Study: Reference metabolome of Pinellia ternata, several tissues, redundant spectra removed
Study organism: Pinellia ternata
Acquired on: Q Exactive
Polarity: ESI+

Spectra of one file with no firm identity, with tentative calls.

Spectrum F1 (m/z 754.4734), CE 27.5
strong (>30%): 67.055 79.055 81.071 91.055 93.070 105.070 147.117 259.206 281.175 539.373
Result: Small ions: 147.117 C11H15+, 105.070 C8H9+, 93.070 C7H9+, 91.055 C7H7+.

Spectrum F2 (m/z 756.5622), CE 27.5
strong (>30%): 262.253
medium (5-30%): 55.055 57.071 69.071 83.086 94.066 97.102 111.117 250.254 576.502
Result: Ion formula probably C42H78NO10+.
Peaks: 55.055 C4H7+ | 57.071 C4H9+ | 69.071 C5H9+ | 83.086 C6H11+ | 94.066 C6H8N+ | 97.102 C7H13+ | 111.117 C8H15+ | 250.254 C17H32N+ | 262.253 C18H32N+
Structure candidates for C42H77NO10 [M+H]+, most likely first: CCCCCCCCCC=CCCC=CC(O)C(COC1OC(CO)C(O)C(O)C1O)NC(=O)C(CCCCCCCCCCCCCC)OC(C)=O: 18% | not listed: 82%

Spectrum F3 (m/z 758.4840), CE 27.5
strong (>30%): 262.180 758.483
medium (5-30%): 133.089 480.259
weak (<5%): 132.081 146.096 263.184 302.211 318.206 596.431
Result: Ranked ion formulas (unconfirmed): C43H68NO10+ (score 0.81, explains 94%). Top candidate: [M+H]+ of C43H67NO10. Under C43H68NO10+: main product ions: 480.259 C25H38NO8+, 318.206 C19H28NO3+, 262.180 C16H24NO2+, 146.096 C10H12N+, 132.081 C9H10N+.

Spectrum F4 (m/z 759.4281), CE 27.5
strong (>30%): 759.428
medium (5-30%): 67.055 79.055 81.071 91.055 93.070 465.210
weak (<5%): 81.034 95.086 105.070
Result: Small ions: 105.070 C8H9+, 95.086 C7H11+, 93.070 C7H9+, 91.055 C7H7+, 81.034 C5H5O+.

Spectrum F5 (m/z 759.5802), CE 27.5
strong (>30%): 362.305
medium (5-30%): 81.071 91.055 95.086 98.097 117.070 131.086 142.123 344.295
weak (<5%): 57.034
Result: Small ions: 142.123 C8H16NO+, 131.086 C10H11+, 117.070 C9H9+, 98.097 C6H12N+, 95.086 C7H11+, 91.055 C7H7+.

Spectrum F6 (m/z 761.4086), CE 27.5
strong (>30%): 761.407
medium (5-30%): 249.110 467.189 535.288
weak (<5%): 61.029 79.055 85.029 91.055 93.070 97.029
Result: Small ions: 97.029 C5H5O2+, 93.070 C7H9+, 91.055 C7H7+.

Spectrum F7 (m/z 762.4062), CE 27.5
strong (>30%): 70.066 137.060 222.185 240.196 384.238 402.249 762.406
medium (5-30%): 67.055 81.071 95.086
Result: Small ions: 95.086 C7H11+.

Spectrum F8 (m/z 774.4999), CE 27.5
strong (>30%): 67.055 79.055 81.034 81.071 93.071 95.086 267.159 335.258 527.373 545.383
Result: Small ions: 95.086 C7H11+, 93.071 C7H9+.

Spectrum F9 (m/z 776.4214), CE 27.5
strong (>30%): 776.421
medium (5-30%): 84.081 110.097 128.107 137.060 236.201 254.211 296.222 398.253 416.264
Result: Small ions: 128.107 C7H14NO+, 110.097 C7H12N+.

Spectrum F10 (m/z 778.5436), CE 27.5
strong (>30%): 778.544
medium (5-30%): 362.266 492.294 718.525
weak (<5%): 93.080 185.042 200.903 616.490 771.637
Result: Precursor loses C2H4O2 to 718.525, C6H10O5 to 616.490.

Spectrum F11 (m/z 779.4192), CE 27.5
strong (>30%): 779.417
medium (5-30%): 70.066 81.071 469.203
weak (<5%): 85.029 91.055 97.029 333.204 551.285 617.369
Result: Small ions: 97.029 C5H5O2+, 85.029 C4H5O2+.

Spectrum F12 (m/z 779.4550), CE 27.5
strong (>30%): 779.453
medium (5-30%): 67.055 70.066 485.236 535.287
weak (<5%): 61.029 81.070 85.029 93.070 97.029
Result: Small ions: 97.029 C5H5O2+, 93.070 C7H9+, 85.029 C4H5O2+, 81.070 C6H9+.

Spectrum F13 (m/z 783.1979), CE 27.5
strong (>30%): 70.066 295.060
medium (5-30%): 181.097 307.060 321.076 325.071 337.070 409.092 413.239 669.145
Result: Not annotated.

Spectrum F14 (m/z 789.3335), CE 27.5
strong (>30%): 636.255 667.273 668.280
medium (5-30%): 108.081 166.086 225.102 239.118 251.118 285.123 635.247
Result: Likely formula C41H48N4O12 ([M+H]+, ion C41H49N4O12+).
Peaks: 108.081 C7H10N+ | 166.086 C9H12NO2+ | 225.102 C14H13N2O+ | 239.118 C15H15N2O+ | 251.118 C16H15N2O+ | 285.123 C16H17N2O3+ | 635.247 C33H37N3O10+• | 636.255 C33H38N3O10+ (loss of C8H11NO2) | 667.273 C34H41N3O11+• | 668.280 C34H42N3O11+ (loss of C7H7NO)

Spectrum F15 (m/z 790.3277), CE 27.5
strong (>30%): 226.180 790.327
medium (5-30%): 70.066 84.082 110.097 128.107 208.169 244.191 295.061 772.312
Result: Small ions: 128.107 C7H14NO+, 110.097 C7H12N+.

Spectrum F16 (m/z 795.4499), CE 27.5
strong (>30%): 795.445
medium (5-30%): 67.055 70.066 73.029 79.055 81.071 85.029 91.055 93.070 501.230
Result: Small ions: 93.070 C7H9+, 91.055 C7H7+, 79.055 C6H7+, 73.029 C3H5O2+.

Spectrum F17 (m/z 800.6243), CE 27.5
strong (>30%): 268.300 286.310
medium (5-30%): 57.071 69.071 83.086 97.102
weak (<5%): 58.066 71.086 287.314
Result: Small ions: 97.102 C7H13+, 83.086 C6H11+.

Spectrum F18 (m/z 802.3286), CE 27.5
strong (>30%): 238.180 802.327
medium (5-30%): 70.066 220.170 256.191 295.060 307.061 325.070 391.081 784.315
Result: No confident match or formula.

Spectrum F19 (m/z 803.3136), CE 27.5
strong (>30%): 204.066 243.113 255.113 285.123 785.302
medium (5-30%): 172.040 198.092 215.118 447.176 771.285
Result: Ion formula probably C41H47N4O13+.
Peaks: 172.040 C10H6NO2+ | 198.092 C13H12NO+ | 204.066 C11H10NO3+ | 215.118 C13H15N2O+ | 243.113 C14H15N2O2+ | 255.113 C15H15N2O2+ | 285.123 C16H17N2O3+ | 447.176 C22H27N2O8+ | 785.302 C41H45N4O12+ (loss of H2O)

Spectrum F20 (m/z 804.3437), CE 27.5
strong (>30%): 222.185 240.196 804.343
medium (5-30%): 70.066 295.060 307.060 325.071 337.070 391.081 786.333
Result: Precursor loses H2O to 786.333.

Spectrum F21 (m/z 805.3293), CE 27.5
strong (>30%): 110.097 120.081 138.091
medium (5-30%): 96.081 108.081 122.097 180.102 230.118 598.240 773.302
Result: Small ions: 138.091 C8H12NO+, 122.097 C8H12N+, 120.081 C8H10N+, 110.097 C7H12N+, 108.081 C7H10N+, 96.081 C6H10N+.

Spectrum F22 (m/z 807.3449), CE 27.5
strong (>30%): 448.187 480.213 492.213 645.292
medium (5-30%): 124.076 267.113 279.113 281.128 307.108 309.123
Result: Tentatively C=CC1=C(C)C(Cc2[nH]c(C3c4[nH]c(Cc5[nH]c(C=O)c(C)c5CCOC5OC(CO)C(O)C(O)C5O)c(C)c4C(=O)C3C(=O)OC)c(CCC(=O)O)c2C)NC1=O or a related isomer (C41H50N4O13, [M+H]+). Likely class: Tetrapyrroles and derivatives.
Peaks: 124.076 C7H10NO+ | 267.113 C16H15N2O2+ | 279.113 C17H15N2O2+ | 281.128 C17H17N2O2+ | 307.108 C18H15N2O3+ | 309.123 C18H17N2O3+ | 448.187 C25H26N3O5+ | 480.213 C26H30N3O6+ | 492.213 C27H30N3O6+
Structure candidates for C41H50N4O13 [M+H]+, most likely first: C=CC1=C(C)C(Cc2[nH]c(C3c4[nH]c(Cc5[nH]c(C=O)c(C)c5CCOC5OC(CO)C(O)C(O)C5O)c(C)c4C(=O)C3C(=O)OC)c(CCC(=O)O)c2C)NC1=O: 59% | not listed: 41%

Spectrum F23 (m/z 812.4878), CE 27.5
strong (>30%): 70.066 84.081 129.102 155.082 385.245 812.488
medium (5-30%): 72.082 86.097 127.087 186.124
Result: Small ions: 155.082 C7H11N2O2+, 129.102 C6H13N2O+, 127.087 C6H11N2O+, 86.097 C5H12N+.

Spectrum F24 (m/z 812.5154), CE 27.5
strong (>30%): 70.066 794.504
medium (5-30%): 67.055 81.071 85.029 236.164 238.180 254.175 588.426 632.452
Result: Ion formula probably C43H74NO13+.
Peaks: 67.055 C5H7+ | 70.066 C4H8N+ | 81.071 C6H9+ | 85.029 C4H5O2+ | 236.164 C14H22NO2+ | 238.180 C14H24NO2+ | 254.175 C14H24NO3+ | 588.426 C35H58NO6+ | 632.452 C37H62NO7+ (loss of C6H12O6) | 794.504 C43H72NO12+ (loss of H2O)

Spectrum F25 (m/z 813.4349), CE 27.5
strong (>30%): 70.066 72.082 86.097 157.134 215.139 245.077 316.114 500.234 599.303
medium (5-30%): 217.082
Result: Small ions: 157.134 C8H17N2O+, 86.097 C5H12N+.

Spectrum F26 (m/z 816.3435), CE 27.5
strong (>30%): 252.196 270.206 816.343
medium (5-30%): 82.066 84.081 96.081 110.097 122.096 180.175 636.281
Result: Small ions: 122.096 C8H12N+, 110.097 C7H12N+, 96.081 C6H10N+.

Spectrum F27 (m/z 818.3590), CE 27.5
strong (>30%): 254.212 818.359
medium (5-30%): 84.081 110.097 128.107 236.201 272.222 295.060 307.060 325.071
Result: Small ions: 128.107 C7H14NO+, 110.097 C7H12N+.

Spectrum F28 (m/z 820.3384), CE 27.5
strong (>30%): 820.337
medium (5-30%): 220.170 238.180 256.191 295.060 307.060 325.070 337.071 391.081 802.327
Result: Ion formula probably C40H54NO17+.
Peaks: 220.170 C14H22NO+ | 238.180 C14H24NO2+ | 256.191 C14H26NO3+ | 295.060 C17H11O5+ | 307.060 C18H11O5+ | 325.070 C18H13O6+ | 337.071 C19H13O6+ | 391.081 C22H15O7+ | 802.327 C40H52NO16+ (loss of H2O) | 820.337 C40H54NO17+ precursor

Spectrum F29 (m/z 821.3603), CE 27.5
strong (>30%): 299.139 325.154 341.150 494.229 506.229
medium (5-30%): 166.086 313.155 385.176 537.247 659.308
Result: Likely formula C42H52N4O13 ([M+H]+, ion C42H53N4O13+). Likely class: Tetrapyrroles and derivatives.
Peaks: 166.086 C9H12NO2+ | 299.139 C17H19N2O3+ | 313.155 C18H21N2O3+ | 325.154 C19H21N2O3+ | 341.150 C19H21N2O4+ | 385.176 C21H25N2O5+ | 494.229 C27H32N3O6+ | 506.229 C28H32N3O6+ | 537.247 C29H35N3O7+•

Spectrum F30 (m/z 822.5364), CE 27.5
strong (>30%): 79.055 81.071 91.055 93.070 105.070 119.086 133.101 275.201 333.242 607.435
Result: Small ions: 133.101 C10H13+, 119.086 C9H11+, 105.070 C8H9+, 93.070 C7H9+, 91.055 C7H7+.

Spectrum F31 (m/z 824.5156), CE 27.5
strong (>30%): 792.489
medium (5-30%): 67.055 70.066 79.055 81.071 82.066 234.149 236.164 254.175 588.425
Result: Precursor loses CH4O to 792.489.

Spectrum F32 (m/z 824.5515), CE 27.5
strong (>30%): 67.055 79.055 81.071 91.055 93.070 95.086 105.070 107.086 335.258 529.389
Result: Small ions: 107.086 C8H11+, 105.070 C8H9+, 95.086 C7H11+, 93.070 C7H9+, 91.055 C7H7+.

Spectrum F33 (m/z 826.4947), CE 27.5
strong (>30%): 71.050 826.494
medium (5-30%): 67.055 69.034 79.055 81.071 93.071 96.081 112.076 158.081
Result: Small ions: 158.081 C7H12NO3+, 112.076 C6H10NO+, 96.081 C6H10N+, 93.071 C7H9+, 81.071 C6H9+.

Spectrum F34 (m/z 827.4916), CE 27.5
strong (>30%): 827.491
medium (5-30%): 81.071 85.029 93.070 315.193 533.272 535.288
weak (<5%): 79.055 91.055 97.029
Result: Small ions: 97.029 C5H5O2+, 93.070 C7H9+, 91.055 C7H7+, 85.029 C4H5O2+, 81.071 C6H9+.
